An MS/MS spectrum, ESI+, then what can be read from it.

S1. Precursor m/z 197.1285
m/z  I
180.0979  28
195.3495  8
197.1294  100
The ion is C10H17N2O2+. A better scan would help confirm this. tR 1.6 min.

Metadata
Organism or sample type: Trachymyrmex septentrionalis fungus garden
Instrument: maXis
Extract: dichloromethane/methanol
Method: C18 reversed phase, ESI, maXis Q-TOF
Material: fungus garden
Data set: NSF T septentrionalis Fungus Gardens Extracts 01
